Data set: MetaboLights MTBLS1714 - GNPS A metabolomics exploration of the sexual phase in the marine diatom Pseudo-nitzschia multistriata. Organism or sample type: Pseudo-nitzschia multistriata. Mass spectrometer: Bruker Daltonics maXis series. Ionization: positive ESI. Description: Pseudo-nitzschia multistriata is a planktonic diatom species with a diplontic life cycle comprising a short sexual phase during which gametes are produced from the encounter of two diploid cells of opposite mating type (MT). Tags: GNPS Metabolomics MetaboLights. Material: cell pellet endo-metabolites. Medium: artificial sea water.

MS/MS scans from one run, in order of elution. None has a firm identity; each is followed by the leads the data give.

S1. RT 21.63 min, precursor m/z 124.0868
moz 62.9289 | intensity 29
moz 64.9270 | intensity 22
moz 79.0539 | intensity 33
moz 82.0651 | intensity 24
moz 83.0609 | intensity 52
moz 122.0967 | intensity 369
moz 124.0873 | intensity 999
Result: Tentative composition C6H10N3+.

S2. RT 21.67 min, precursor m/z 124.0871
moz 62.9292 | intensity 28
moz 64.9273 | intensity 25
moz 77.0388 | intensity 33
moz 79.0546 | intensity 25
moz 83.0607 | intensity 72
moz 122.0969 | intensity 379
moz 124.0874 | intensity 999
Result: Tentative composition C6H10N3+.

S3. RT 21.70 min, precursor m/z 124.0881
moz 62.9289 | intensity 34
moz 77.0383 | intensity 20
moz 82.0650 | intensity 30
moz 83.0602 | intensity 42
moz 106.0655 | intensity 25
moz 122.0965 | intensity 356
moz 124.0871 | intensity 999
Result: Small ions: 83.0602 C4H7N2+, 82.0650 C5H8N+, 77.0383 C6H5+.

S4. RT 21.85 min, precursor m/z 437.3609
moz 181.1206 | intensity 999 | id C9H18NaO2+
moz 182.1244 | intensity 86
moz 437.3612 | intensity 588 | id C25H50NaO4+ precursor
Result: Likely formula C25H50O4 ([M+Na]+, ion C25H50NaO4+). (p = 0.76)

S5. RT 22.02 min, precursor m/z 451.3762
moz 195.1358 | intensity 999 | id C10H20NaO2+
moz 196.1390 | intensity 116
moz 451.3760 | intensity 285 | id C26H52NaO4+ precursor
Result: Likely formula C26H52O4 ([M+Na]+, ion C26H52NaO4+). (p = 0.77)

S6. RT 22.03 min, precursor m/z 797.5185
moz 81.0698 | intensity 15 | id C6H9+
moz 95.0856 | intensity 19 | id C7H11+
moz 411.3275 | intensity 51 | id C28H43O2+
moz 491.2627 | intensity 18 | id C20H44O11P+
moz 493.2787 | intensity 25 | id C20H46O11P+
moz 494.2814 | intensity 14
moz 797.5172 | intensity 999 | id C40H78O13P+ precursor
Result: Tentatively the lipid PI 31:0 (C40H77O13P, [M+H]+). (p = 0.53)

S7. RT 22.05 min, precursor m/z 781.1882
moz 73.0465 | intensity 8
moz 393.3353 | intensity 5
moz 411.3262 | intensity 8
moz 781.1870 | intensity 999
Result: Reads as siloxane background ion. A better scan would help confirm this. (p = 0.93)

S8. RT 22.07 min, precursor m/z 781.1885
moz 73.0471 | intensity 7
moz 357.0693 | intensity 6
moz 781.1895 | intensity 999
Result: Reads as siloxane background ion. A better scan would help confirm this. (p = 0.93)

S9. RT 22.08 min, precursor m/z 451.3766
moz 195.1362 | intensity 456 | id C10H20NaO2+
moz 196.1395 | intensity 51
moz 449.3983 | intensity 10
moz 451.3773 | intensity 999 | id C26H52NaO4+ precursor
Result: Likely formula C26H52O4 ([M+Na]+, ion C26H52NaO4+). (p = 0.77)

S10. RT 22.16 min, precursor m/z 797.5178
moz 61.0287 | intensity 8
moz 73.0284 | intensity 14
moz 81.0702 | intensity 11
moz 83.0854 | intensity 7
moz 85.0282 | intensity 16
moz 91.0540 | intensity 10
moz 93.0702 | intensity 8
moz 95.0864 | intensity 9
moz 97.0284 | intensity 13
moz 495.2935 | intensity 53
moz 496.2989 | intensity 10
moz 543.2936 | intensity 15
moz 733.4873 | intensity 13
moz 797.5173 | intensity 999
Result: Small ions: 95.0864 C7H11+, 93.0702 C7H9+, 91.0540 C7H7+, 85.0282 C4H5O2+, 83.0854 C6H11+, 81.0702 C6H9+, 73.0284 C3H5O2+, 61.0287 C2H5O2+. Possible markers: 91.0540 (benzyl or tropylium).

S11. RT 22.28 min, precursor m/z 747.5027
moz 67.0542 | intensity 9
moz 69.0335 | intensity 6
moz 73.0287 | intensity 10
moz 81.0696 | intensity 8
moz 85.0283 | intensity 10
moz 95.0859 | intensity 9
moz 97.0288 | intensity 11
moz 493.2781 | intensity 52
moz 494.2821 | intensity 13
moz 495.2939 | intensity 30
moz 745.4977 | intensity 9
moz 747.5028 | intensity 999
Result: Candidate ion formulas, none certain: C43H71O10+ (84% of fragment height). Small ions: 97.0288 C5H5O2+, 95.0859 C7H11+, 85.0283 C4H5O2+, 81.0696 C6H9+, 73.0287 C3H5O2+, 67.0542 C5H7+.

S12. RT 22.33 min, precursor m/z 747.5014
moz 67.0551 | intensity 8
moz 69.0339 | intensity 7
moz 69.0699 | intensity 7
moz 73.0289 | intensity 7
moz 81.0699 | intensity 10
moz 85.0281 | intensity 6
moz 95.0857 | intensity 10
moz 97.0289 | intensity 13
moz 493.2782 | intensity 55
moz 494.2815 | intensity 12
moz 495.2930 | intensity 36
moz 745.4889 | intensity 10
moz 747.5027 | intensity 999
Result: Candidate ion formulas, none certain: C38H71N2O12+ (92% of fragment height). Small ions: 97.0289 C5H5O2+, 95.0857 C7H11+, 85.0281 C4H5O2+, 81.0699 C6H9+, 73.0289 C3H5O2+, 69.0699 C5H9+, 69.0339 C4H5O+, 67.0551 C5H7+.

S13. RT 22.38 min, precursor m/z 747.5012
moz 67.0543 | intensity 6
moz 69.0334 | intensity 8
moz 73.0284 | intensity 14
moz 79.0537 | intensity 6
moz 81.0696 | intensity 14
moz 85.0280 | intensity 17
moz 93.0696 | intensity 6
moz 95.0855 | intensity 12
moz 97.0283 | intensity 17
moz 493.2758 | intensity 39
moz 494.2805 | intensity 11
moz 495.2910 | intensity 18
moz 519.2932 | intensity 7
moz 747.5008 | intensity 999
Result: Candidate ion formulas, none certain: C38H71N2O12+ (93% of fragment height); C50H67O5+ (94% of fragment height). Small ions: 95.0855 C7H11+, 93.0696 C7H9+, 85.0280 C4H5O2+, 81.0696 C6H9+, 79.0537 C6H7+, 73.0284 C3H5O2+, 67.0543 C5H7+.

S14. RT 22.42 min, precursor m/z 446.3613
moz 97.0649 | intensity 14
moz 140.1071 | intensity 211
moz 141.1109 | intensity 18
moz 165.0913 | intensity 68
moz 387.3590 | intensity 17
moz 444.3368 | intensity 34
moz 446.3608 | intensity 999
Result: Candidate ion formulas, none certain: C28H48NO3+ (65% of fragment height).

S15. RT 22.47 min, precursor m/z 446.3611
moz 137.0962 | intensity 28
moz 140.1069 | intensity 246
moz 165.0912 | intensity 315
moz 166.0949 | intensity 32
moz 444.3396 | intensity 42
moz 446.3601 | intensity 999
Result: Candidate ion formulas, none certain: C28H48NO3+ (76% of fragment height).

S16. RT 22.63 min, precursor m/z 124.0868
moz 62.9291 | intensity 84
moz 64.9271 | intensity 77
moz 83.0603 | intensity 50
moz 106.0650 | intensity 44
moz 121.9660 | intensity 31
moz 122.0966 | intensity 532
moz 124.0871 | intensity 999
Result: Tentative composition C6H10N3+. This spectrum alone may not be enough to confirm it.

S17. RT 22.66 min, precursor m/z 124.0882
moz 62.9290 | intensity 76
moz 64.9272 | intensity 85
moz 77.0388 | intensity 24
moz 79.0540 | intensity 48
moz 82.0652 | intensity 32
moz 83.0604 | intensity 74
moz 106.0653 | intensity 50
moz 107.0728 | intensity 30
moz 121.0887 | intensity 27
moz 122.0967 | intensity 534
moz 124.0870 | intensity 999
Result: Small ions: 83.0604 C4H7N2+, 82.0652 C5H8N+, 79.0540 C6H7+.

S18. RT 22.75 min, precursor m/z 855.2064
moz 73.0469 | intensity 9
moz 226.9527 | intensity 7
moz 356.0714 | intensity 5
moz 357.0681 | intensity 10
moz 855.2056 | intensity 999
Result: Reads as siloxane background ion. A better scan would help confirm this. (p = 0.93)

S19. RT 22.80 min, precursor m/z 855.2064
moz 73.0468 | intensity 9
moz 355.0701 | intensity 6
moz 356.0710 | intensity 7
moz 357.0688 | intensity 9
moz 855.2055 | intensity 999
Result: Reads as siloxane background ion. (p = 0.95)

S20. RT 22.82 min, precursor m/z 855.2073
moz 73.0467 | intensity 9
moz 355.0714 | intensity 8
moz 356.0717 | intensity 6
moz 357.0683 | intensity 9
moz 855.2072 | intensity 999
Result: Reads as siloxane background ion. (p = 0.95)

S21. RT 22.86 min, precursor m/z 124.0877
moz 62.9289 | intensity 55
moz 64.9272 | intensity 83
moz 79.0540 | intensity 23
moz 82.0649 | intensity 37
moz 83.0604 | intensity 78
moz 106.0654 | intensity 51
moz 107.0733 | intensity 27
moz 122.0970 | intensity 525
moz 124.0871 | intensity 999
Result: Tentative composition C6H10N3+.

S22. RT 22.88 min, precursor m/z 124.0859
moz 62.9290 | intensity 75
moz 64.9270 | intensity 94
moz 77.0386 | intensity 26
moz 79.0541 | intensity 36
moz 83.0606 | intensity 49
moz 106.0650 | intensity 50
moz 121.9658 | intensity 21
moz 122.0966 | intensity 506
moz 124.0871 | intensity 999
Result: Small ions: 83.0606 C4H7N2+, 79.0541 C6H7+, 77.0386 C6H5+.

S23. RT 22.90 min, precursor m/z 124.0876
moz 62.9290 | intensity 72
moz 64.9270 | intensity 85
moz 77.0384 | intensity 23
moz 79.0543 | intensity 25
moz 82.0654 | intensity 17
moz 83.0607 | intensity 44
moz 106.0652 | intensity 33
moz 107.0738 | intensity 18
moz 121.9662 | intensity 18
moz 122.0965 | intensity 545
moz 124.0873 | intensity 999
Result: Tentative composition C6H10N3+.

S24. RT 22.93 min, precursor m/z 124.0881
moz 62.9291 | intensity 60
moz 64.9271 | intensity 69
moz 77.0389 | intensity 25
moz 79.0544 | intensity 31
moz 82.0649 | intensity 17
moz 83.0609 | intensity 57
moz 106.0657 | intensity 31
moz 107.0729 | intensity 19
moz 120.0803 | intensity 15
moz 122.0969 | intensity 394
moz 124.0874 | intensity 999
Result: Small ions: 83.0609 C4H7N2+, 79.0544 C6H7+, 77.0389 C6H5+.

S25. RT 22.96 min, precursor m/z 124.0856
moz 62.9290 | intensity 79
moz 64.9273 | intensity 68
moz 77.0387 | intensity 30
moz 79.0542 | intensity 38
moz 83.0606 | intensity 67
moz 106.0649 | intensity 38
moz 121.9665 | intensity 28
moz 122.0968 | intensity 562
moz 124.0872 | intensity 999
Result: Small ions: 83.0606 C4H7N2+, 79.0542 C6H7+, 77.0387 C6H5+.

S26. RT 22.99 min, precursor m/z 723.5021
moz 97.0284 | intensity 12 | id C5H5O2+
moz 469.2771 | intensity 20 | id C23H42NaO8+
moz 495.2929 | intensity 52 | id C25H44NaO8+
moz 496.2957 | intensity 18
moz 723.5016 | intensity 999 | id C39H72NaO10+ precursor
Result: Tentative composition C39H72NaO10+. (p = 0.80)

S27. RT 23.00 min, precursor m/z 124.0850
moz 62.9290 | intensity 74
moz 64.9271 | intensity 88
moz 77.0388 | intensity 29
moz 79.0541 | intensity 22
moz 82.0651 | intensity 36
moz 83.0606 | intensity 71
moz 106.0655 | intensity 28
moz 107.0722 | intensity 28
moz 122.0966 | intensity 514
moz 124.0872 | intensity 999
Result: Small ions: 82.0651 C5H8N+.

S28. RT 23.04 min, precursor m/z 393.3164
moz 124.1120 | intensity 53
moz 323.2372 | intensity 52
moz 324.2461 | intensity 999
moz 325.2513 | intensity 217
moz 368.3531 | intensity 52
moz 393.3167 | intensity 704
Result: Candidate ion formulas, none certain: C28H41O+ (57% of fragment height).

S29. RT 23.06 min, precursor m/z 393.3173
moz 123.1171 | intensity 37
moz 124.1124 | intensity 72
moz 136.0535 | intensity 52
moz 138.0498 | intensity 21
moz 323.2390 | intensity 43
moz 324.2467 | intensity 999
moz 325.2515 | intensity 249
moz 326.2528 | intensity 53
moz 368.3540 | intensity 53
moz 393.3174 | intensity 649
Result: Candidate ion formulas, none certain: C28H41O+ (63% of fragment height).
